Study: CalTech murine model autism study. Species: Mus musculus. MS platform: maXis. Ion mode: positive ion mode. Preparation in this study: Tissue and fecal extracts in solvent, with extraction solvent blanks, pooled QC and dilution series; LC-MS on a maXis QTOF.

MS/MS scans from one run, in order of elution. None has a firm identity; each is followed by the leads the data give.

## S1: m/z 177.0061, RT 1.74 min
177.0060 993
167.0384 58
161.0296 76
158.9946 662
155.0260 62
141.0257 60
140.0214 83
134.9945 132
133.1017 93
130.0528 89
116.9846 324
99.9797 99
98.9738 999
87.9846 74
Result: Reads as inorganic or metal-containing ion.

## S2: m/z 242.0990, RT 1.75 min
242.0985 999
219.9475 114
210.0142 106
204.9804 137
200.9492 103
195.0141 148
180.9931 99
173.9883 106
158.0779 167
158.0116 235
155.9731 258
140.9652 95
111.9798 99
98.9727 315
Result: Best ion formula, uncertain: C9H17NNaO5+. This ion alone may not settle the call. Some main peaks are unassigned, so the spectrum may be mixed.

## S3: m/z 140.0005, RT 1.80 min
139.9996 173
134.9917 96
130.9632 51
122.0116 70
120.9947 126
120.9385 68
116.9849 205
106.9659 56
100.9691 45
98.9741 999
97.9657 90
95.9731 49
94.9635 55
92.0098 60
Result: Reads as inorganic or metal-containing ion.

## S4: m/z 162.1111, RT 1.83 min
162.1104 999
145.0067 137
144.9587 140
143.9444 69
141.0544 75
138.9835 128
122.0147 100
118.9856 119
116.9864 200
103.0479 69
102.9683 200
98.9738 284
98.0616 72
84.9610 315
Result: Reads as inorganic or metal-containing ion. A better scan would help confirm this.

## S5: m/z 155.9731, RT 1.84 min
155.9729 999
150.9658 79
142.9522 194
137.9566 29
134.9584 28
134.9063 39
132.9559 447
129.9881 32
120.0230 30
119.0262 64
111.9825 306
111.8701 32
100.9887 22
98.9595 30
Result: Reads as inorganic or metal-containing ion.

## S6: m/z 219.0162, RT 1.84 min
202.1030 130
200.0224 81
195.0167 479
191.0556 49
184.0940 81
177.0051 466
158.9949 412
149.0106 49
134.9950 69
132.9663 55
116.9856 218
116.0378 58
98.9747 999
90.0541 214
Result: Reads as metal adduct ion.

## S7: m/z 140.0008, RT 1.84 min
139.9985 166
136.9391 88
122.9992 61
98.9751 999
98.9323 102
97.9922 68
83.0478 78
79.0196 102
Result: Best ion formula, uncertain: C2H6NO4S+. A better scan would help confirm this.

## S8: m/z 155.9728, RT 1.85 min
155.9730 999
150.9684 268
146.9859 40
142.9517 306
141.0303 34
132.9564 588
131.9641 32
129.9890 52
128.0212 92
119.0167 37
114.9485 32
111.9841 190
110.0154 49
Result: Reads as inorganic or metal-containing ion.

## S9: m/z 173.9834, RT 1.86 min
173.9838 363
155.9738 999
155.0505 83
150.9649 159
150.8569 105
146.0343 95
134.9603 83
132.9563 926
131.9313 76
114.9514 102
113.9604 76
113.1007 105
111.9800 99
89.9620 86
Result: Reads as inorganic or metal-containing ion.

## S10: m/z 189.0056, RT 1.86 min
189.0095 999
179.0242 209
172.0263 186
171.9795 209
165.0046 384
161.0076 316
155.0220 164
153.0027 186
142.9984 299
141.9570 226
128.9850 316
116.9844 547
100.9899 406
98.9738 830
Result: Ranked ion formulas (unconfirmed): C6H6ClN2O3+ (43% of fragment height). The first would be C6H5ClN2O3 as [M+H]+. Assuming C6H6ClN2O3+: assigned ions: 171.9795 C6H3ClNO3+, 128.9850 C4H2ClN2O+, 116.9844 C3H2ClN2O+, 100.9899 C3H2ClN2+, 98.9738 C3ClN2+. Losses from the precursor: NH3 to 171.9795, C2H4O2 to 128.9850.

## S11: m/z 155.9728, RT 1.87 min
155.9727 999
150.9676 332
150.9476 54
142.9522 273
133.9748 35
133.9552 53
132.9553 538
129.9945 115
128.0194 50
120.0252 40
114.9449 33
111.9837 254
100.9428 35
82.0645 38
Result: Reads as inorganic or metal-containing ion.

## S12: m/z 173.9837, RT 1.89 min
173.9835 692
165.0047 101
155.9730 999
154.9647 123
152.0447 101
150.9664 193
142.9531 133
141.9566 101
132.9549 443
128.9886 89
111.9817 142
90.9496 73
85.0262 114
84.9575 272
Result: Reads as inorganic or metal-containing ion.

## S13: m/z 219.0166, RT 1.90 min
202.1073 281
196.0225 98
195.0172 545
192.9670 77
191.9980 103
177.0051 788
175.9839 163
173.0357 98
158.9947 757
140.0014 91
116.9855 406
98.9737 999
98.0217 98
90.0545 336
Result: Reads as metal adduct ion.

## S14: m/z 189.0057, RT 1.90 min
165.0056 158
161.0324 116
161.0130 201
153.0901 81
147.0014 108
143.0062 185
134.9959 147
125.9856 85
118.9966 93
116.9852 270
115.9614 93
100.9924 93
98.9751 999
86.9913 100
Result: Best ion formula, uncertain: C6H6ClN2O3+. A better scan would help confirm this.

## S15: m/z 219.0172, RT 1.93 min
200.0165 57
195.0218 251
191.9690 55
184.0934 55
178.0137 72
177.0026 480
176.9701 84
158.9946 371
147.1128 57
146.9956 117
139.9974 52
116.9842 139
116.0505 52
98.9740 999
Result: Reads as metal adduct ion.

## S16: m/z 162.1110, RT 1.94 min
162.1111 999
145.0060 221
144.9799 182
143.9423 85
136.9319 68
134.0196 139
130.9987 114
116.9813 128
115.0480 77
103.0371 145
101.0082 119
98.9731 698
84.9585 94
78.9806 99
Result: Reads as inorganic or metal-containing ion. A better scan would help confirm this.

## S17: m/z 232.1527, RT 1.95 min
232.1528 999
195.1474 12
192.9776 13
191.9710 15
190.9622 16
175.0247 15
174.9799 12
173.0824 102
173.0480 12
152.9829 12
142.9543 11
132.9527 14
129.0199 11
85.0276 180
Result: Best ion formula, uncertain: C11H22NO4+.
Peak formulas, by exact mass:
  232.1528 precursor
  85.0276 C4H5O2+

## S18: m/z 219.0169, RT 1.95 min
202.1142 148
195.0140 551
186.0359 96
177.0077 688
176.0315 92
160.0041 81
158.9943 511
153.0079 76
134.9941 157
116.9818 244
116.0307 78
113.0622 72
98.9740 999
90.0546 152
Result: Reads as metal adduct ion.

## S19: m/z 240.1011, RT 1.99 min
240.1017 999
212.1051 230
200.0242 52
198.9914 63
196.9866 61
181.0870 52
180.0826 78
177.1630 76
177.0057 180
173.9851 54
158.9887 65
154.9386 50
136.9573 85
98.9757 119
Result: Best ion formula, uncertain: C15H14NO2+.

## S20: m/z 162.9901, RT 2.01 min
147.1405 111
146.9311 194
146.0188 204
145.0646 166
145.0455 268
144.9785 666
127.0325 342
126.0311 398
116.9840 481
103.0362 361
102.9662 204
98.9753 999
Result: Reads as inorganic or metal-containing ion. A better scan would help confirm this.

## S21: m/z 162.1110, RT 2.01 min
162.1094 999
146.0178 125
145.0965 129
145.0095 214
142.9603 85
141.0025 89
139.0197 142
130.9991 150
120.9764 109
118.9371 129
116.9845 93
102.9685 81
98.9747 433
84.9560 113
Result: Reads as inorganic or metal-containing ion. A better scan would help confirm this.

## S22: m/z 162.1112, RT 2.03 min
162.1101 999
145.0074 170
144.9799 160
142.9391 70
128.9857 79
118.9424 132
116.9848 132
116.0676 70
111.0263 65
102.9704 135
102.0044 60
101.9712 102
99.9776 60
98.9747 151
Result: Reads as inorganic or metal-containing ion. A better scan would help confirm this.

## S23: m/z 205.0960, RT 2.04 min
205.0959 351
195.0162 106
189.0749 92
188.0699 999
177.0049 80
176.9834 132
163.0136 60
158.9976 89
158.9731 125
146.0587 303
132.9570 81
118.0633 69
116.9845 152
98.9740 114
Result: [M+H]+ of C11H12N2O2; best candidate, uncertain: 2-(1H-indol-3-ylmethylamino)acetic acid, O=C(O)CNCc1c[nH]c2ccccc12.
Structure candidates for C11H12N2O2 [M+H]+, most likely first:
  0.63 2-(1H-indol-3-ylmethylamino)acetic acid, O=C(O)CNCc1c[nH]c2ccccc12
  0.14 Tryptophan, NC(Cc1c[nH]c2ccccc12)C(=O)O
  0.23 other
Peak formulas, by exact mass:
  205.0959 precursor
  188.0699 C11H10NO2+
  146.0587 C9H8NO+

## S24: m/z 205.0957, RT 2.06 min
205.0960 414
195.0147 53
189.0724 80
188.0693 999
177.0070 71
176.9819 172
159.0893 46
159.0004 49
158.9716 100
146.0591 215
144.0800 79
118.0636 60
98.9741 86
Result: [M+H]+ of C11H12N2O2, probably Tryptophan, NC(Cc1c[nH]c2ccccc12)C(=O)O. Class: Indoles and derivatives.
Structure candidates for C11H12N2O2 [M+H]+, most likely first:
  0.82 Tryptophan, NC(Cc1c[nH]c2ccccc12)C(=O)O
  0.18 other
Peak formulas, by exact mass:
  205.0960 precursor
  188.0693 C11H10NO2+
  146.0591 C9H8NO+
  144.0800 C10H10N+
  118.0636 C8H8N+

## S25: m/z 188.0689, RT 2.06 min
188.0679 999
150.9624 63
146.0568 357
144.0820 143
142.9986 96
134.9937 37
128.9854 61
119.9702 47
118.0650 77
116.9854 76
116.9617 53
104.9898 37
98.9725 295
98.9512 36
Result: Losses from the precursor: C2H2O to 146.0568. Fragments with one fitting formula: 118.0650 C8H8N+.

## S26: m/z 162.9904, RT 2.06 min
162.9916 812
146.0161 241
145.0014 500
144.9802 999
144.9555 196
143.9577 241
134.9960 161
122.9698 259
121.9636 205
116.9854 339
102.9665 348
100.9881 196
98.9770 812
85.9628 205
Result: Reads as inorganic or metal-containing ion.

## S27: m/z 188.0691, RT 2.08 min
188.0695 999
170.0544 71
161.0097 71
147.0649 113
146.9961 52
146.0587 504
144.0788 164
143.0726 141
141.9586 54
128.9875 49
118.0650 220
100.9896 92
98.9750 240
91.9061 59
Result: Best ion formula, uncertain: C11H10NO2+.

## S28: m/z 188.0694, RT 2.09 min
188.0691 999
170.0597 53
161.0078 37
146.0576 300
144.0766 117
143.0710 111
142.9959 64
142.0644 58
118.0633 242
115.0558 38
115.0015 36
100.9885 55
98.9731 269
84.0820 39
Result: Best ion formula, uncertain: C11H10NO2+.

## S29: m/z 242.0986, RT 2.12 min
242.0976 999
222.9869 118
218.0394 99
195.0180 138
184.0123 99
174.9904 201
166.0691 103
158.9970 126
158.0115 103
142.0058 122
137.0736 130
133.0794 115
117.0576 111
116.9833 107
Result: The ion is C9H17NNaO5+. This ion alone may not settle the call.
